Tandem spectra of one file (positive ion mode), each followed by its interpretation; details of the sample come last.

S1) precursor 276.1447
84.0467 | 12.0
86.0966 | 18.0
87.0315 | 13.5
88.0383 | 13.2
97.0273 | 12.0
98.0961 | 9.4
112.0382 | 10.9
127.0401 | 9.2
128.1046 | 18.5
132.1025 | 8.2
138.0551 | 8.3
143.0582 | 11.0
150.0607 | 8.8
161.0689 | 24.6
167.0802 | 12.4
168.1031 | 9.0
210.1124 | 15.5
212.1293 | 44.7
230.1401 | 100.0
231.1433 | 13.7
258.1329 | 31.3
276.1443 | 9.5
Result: Ion formula C12H22NO6+; adduct and structure open. It comes off at 0.4 min.

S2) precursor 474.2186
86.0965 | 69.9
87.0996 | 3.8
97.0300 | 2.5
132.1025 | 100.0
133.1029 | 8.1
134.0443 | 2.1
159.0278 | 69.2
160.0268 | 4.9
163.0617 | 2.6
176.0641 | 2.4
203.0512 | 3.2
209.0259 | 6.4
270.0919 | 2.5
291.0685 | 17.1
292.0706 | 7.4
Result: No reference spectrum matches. No formula scored well. Small ions: 132.1025 C6H14NO2+, 86.0965 C5H12N+. Possible markers: 86.0965 (leucine or isoleucine immonium). It comes off at 0.4 min.

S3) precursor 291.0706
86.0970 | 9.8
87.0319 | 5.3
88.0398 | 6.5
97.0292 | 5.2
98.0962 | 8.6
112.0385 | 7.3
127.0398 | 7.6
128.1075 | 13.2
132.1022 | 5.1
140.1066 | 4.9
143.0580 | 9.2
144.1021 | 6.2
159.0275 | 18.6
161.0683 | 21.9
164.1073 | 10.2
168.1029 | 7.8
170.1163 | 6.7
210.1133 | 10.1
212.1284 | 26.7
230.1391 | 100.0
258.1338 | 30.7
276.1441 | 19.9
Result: Ion formula C10H12N4NaO5+; adduct and structure open. Some main peaks are unassigned, so the spectrum may be mixed. It comes off at 0.4 min.

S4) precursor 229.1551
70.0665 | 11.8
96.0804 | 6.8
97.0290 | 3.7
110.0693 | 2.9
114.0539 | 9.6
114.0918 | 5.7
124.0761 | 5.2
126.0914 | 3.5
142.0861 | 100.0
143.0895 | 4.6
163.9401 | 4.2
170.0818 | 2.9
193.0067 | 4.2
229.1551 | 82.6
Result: [M]+ of C11H21N2O3; best candidate, uncertain: Tmap, CC(C(=O)N1CCCC1C(=O)[O-])[N+](C)(C)C. It comes off at 0.5 min.
Candidates, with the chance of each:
  0.68 Tmap, CC(C(=O)N1CCCC1C(=O)[O-])[N+](C)(C)C as [M]+
  0.03 C[N+](C)(C)CCC(=O)N1CCCC1C(=O)O as [M]+ (in silico)
  0.29 not listed
Peaks:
  229.1551 precursor
  142.0861 C7H12NO2+ (loss of C4H9NO)
  124.0761 C7H10NO+ (loss of C4H11NO2)
  114.0918 C6H12NO+ (loss of C5H9NO2)
  96.0804 C6H10N+ (loss of C5H11NO3)

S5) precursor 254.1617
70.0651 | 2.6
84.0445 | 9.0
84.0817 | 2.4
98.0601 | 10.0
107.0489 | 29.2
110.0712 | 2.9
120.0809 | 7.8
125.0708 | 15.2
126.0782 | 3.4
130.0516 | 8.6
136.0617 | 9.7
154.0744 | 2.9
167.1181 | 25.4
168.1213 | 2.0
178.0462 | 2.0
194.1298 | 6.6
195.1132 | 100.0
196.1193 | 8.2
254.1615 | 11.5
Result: Tentatively Verpacamide A, NC(N)=NCCCC1NC(=O)C2CCCN2C1=O or a related isomer (C11H19N5O2, [M+H]+). Class: Carboxylic acids and derivatives. It comes off at 0.6 min.
Candidates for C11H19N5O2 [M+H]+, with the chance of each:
  0.65 Verpacamide A, NC(N)=NCCCC1NC(=O)C2CCCN2C1=O
  0.35 not listed
Peaks:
  254.1615 precursor
  195.1132 C10H15N2O2+ (loss of CH5N3)
  194.1298 C10H16N3O+ (loss of CH4N2O)
  167.1181 C9H15N2O+ (loss of C2H5N3O)
  136.0617 C5H6N5+ (loss of C6H14O2)
  125.0708 C6H9N2O+ (loss of C5H11N3O)
  120.0809 C8H10N+ (loss of C3H10N4O2)
  107.0489 C7H7O+ (loss of C4H13N5O)
  98.0601 C5H8NO+ (loss of C6H12N4O)
  84.0445 C4H6NO+ (loss of C7H14N4O)

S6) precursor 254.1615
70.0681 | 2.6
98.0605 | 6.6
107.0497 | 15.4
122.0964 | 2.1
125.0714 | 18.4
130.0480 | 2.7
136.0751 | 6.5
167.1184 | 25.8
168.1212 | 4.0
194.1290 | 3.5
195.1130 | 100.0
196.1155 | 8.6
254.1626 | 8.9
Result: Tentatively Verpacamide A, NC(N)=NCCCC1NC(=O)C2CCCN2C1=O or a related isomer (C11H19N5O2, [M+H]+). Class: Carboxylic acids and derivatives. It comes off at 0.7 min.
Candidates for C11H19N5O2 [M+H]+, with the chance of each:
  0.67 Verpacamide A, NC(N)=NCCCC1NC(=O)C2CCCN2C1=O
  0.33 not listed
Peaks:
  254.1626 precursor
  195.1130 C10H15N2O2+ (loss of CH5N3)
  167.1184 C9H15N2O+ (loss of C2H5N3O)
  136.0751 C8H10NO+ (loss of C3H10N4O)
  125.0714 C6H9N2O+ (loss of C5H11N3O)
  107.0497 C7H7O+ (loss of C4H13N5O)
  98.0605 C5H8NO+ (loss of C6H12N4O)

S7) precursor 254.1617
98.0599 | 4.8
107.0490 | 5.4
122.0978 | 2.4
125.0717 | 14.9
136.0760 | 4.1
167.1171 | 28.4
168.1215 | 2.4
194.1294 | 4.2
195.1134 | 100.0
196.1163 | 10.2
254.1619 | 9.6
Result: Tentatively Verpacamide A, NC(N)=NCCCC1NC(=O)C2CCCN2C1=O or a related isomer (C11H19N5O2, [M+H]+). Class: Carboxylic acids and derivatives. It comes off at 0.7 min.
Candidates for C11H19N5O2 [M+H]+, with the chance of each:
  0.68 Verpacamide A, NC(N)=NCCCC1NC(=O)C2CCCN2C1=O
  0.32 not listed
Peaks:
  254.1619 precursor
  195.1134 C10H15N2O2+ (loss of CH5N3)
  194.1294 C10H16N3O+ (loss of CH4N2O)
  167.1171 C7H13N5+•
  136.0760 C8H10NO+ (loss of C3H10N4O)
  125.0717 C6H9N2O+ (loss of C5H11N3O)
  107.0490 C7H7O+ (loss of C4H13N5O)
  98.0599 C5H8NO+ (loss of C6H12N4O)

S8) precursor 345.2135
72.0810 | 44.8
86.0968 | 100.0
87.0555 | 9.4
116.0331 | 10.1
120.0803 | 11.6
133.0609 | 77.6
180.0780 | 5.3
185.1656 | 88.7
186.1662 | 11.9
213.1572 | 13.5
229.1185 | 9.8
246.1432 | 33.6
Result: Likely formula C15H28N4O5 ([M+H]+, ion C15H29N4O5+). Class: Polypeptides. It comes off at 0.8 min.
Candidates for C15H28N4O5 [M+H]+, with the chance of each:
  0.21 Val-Leu-Asn, CC(C)CC(NC(=O)C(N)C(C)C)C(=O)NC(CC(N)=O)C(=O)O
  0.08 Val-Ile-Asn, CCC(C)C(NC(=O)C(N)C(C)C)C(=O)NC(CC(N)=O)C(=O)O
  0.71 not listed
Peaks:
  229.1185 C10H17N2O4+ (loss of C5H12N2O)
  185.1656 C10H21N2O+ (loss of C5H8N2O4)
  180.0780 C8H10N3O2+ (loss of C7H19NO3)
  133.0609 C4H9N2O3+
  120.0803 C8H10N+
  87.0555 C3H7N2O+
  86.0968 C5H12N+
  72.0810 C4H10N+

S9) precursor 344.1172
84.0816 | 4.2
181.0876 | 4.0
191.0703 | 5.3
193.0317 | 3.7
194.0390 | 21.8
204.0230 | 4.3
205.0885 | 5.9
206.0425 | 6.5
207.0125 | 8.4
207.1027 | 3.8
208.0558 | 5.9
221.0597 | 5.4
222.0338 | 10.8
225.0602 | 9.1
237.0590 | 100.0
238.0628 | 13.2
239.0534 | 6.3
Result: Likely calcium adduct ion: CaC17H22NO4+. It comes off at 2.9 min.

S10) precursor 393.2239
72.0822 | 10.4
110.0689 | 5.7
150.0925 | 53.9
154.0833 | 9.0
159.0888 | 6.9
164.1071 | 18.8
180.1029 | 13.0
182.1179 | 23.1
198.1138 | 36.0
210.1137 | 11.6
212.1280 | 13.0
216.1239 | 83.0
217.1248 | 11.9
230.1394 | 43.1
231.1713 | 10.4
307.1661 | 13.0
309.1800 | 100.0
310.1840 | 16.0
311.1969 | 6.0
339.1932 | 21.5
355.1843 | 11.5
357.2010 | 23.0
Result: Likely formula C17H32N2O8 ([M+H]+, ion C17H33N2O8+). Class: Carboxylic acids and derivatives. It comes off at 2.9 min.
Peaks:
  339.1932 C17H27N2O5+ (loss of 3 H2O)
  311.1969 C16H27N2O4+ (loss of CH6O4)
  307.1661 C16H23N2O4+ (loss of CH10O4)
  231.1713 C11H23N2O3+ (loss of C6H10O5)
  230.1394 C11H20NO4+ (loss of C6H13NO4)
  216.1239 C10H18NO4+ (loss of C7H15NO4)
  212.1280 C11H18NO3+ (loss of C6H15NO5)
  210.1137 C11H16NO3+ (loss of C6H17NO5)
  198.1138 C10H16NO3+ (loss of C7H17NO5)
  182.1179 C10H16NO2+
  180.1029 C10H14NO2+
  164.1071 C10H14NO+
  150.0925 C9H12NO+

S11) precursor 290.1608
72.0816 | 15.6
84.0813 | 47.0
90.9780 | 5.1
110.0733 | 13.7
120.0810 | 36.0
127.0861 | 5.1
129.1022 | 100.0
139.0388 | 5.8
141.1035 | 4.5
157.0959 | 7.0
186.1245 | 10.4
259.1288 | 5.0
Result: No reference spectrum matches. No formula scored well. Small ions: 129.1022 C6H13N2O+, 84.0813 C5H10N+. Possible markers: 84.0813 (lysine or pipecolate immonium). It comes off at 3.0 min.

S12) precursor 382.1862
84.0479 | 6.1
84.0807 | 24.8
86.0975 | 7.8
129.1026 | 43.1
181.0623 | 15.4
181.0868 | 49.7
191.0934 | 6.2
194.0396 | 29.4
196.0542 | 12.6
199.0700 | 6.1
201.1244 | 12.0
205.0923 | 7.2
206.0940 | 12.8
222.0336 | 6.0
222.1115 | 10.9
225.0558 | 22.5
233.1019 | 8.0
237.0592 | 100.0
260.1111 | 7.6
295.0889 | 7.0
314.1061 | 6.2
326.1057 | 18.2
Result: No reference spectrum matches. No formula scored well. Small ions: 129.1026 C6H13N2O+, 84.0807 C5H10N+. Possible markers: 84.0807 (lysine or pipecolate immonium). It comes off at 3.2 min.

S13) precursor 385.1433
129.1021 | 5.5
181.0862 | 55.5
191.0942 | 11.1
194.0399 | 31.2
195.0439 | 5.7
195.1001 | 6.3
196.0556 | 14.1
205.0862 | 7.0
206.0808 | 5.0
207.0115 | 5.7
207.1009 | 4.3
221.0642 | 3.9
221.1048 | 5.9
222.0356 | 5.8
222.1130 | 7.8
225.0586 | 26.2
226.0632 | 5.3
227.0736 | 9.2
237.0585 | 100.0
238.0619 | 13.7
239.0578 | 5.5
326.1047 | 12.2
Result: Ion formula probably C17H25N2O6S+. It comes off at 3.2 min.
Peaks:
  237.0585 C12H13O3S+ (loss of C5H12N2O3)
  227.0736 C11H15O3S+ (loss of C6H10N2O3)
  225.0586 C11H13O3S+ (loss of C6H12N2O3)
  222.1130 C12H16NO3+ (loss of C5H9NO3S)
  207.0115 C10H7O3S+ (loss of C7H18N2O3)
  206.0808 C11H12NO3+ (loss of C6H13NO3S)
  205.0862 C12H13O3+ (loss of C5H12N2O3S)
  196.0556 C10H12O2S+•
  194.0399 C10H10O2S+•
  191.0942 C11H13NO2+•
  181.0862 C10H13O3+
  129.1021 C6H13N2O+

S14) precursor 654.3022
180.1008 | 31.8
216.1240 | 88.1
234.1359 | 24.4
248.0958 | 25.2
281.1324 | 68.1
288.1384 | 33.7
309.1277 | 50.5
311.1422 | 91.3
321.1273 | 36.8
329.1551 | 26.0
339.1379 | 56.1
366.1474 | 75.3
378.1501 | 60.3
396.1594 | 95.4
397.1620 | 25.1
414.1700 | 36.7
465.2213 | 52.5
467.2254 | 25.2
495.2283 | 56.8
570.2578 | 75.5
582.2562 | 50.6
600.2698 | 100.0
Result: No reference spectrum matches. No formula scored well. Losses from the precursor: 3 H2O to 600.2698. It comes off at 3.3 min.

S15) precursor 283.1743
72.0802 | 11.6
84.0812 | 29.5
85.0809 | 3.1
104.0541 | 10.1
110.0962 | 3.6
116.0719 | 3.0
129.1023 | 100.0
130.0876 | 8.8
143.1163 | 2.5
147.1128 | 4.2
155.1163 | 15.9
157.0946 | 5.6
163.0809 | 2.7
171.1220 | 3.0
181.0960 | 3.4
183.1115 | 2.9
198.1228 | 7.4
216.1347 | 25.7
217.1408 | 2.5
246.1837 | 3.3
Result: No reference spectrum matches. No formula scored well. Small ions: 129.1023 C6H13N2O+, 84.0812 C5H10N+. Possible markers: 84.0812 (lysine or pipecolate immonium). It comes off at 3.3 min.

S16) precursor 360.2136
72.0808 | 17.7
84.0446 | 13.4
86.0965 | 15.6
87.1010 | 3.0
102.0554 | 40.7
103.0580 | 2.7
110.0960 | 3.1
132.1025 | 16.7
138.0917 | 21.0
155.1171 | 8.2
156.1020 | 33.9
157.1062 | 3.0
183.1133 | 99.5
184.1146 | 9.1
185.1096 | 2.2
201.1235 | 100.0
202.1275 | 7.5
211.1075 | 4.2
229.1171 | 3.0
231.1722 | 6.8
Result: Tentatively Glu-Val-Leu, CC(C)CC(NC(=O)C(NC(=O)C(N)CCC(=O)O)C(C)C)C(=O)O or a related isomer (C16H29N3O6, [M+H]+). It comes off at 3.4 min.
Candidates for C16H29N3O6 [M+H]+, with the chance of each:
  0.32 Glu-Val-Leu, CC(C)CC(NC(=O)C(NC(=O)C(N)CCC(=O)O)C(C)C)C(=O)O
  0.11 Glu-Val-Ile, CCC(C)C(NC(=O)C(NC(=O)C(N)CCC(=O)O)C(C)C)C(=O)O
  0.57 not listed
Peaks:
  211.1075 C10H15N2O3+ (loss of C6H15NO3)
  201.1235 C9H17N2O3+ (loss of C7H13NO3)
  183.1133 C9H15N2O2+ (loss of C7H15NO4)
  156.1020 C8H14NO2+
  138.0917 C8H12NO+
  132.1025 C6H14NO2+
  102.0554 C4H8NO2+
  86.0965 C5H12N+
  84.0446 C4H6NO+
  72.0808 C4H10N+

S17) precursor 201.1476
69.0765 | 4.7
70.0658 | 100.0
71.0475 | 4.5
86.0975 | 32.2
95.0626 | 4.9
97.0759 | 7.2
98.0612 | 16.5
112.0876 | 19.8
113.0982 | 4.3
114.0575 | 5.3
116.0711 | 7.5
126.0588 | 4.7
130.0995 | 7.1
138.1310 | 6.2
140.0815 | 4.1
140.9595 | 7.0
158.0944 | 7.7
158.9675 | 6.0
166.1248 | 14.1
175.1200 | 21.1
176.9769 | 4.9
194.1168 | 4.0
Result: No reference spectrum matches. No formula scored well. Small ions: 112.0876 C5H10N3+. It comes off at 3.6 min.

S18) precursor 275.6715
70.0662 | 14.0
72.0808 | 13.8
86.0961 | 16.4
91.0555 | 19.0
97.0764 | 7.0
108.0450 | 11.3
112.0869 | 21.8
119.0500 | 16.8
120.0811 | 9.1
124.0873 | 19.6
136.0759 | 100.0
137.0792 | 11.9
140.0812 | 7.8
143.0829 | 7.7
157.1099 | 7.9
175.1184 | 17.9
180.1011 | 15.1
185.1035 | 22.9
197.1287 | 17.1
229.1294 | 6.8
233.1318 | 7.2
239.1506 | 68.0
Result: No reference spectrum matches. No formula scored well. Small ions: 72.0808 C4H10N+. It comes off at 3.6 min.

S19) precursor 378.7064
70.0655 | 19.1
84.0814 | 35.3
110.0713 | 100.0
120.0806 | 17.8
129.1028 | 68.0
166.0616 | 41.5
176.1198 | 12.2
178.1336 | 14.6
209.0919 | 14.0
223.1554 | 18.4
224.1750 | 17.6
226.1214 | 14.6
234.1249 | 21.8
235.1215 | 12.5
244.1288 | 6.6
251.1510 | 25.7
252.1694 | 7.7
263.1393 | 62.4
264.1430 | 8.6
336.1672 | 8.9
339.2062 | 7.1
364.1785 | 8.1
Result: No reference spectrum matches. No formula scored well. Small ions: 129.1028 C6H13N2O+, 120.0806 C8H10N+, 110.0713 C5H8N3+, 84.0814 C5H10N+, 70.0655 C4H8N+. Possible markers: 120.0806 (phenylalanine immonium), 110.0713 (histidine immonium), 84.0814 (lysine or pipecolate immonium). It comes off at 3.6 min.

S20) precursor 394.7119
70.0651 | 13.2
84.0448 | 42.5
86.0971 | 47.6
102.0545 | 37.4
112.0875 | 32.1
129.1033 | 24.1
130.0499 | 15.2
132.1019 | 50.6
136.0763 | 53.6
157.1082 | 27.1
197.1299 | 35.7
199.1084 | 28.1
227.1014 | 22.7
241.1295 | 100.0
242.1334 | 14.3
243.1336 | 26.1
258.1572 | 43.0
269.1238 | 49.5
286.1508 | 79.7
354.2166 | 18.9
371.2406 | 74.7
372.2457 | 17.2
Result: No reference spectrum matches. No formula scored well. Small ions: 157.1082 C6H13N4O+, 136.0763 C8H10NO+, 132.1019 C6H14NO2+, 130.0499 C5H8NO3+, 112.0875 C5H10N3+, 86.0971 C5H12N+, 84.0448 C4H6NO+, 70.0651 C4H8N+. Possible markers: 136.0763 (tyrosine immonium), 86.0971 (leucine or isoleucine immonium), 84.0448 (glutamate or glutamine fragment). It comes off at 3.7 min.

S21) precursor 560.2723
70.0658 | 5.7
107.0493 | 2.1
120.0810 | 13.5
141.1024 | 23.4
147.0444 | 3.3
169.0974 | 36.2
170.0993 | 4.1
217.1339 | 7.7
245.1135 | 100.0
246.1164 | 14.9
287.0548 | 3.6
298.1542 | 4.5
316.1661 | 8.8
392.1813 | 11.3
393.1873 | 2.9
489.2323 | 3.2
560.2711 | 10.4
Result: Likely CC(N)C(=O)N1CCCC1C(=O)NC(Cc1ccccc1)C(=O)N1CCCC1C(=O)NC(CCC(=O)O)C(=O)O or a close isomer (C27H37N5O8, [M+H]+). Class: Polypeptides. It comes off at 3.7 min.
Candidates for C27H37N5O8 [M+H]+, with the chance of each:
  0.78 CC(N)C(=O)N1CCCC1C(=O)NC(Cc1ccccc1)C(=O)N1CCCC1C(=O)NC(CCC(=O)O)C(=O)O
  0.22 not listed
Peaks:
  560.2711 precursor
  392.1813 C19H26N3O6+ (loss of C8H12N2O2)
  316.1661 C17H22N3O3+
  245.1135 C10H17N2O5+
  217.1339 C13H17N2O+
  169.0974 C8H13N2O2+
  141.1024 C7H13N2O+
  120.0810 C8H10N+
  70.0658 C4H8N+

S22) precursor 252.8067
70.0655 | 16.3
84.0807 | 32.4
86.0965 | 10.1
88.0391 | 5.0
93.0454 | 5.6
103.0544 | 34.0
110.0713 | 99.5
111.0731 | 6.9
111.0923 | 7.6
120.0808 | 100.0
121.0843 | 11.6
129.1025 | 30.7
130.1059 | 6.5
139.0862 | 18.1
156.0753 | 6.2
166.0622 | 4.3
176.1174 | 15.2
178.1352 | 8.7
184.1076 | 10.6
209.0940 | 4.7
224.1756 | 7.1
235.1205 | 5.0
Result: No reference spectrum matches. No formula scored well. It comes off at 3.7 min.

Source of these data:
Source given for the study: food metagenome
Mass spectrometer: maXis
Study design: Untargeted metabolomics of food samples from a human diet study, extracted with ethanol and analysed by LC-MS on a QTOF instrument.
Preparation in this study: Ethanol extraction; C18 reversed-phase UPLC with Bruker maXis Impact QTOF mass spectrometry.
This injection: extract: ethanol; material: food; method: C18 RP-UPLC, Bruker maXis Impact QTOF
Study: ONR - Human Diet - QTOF
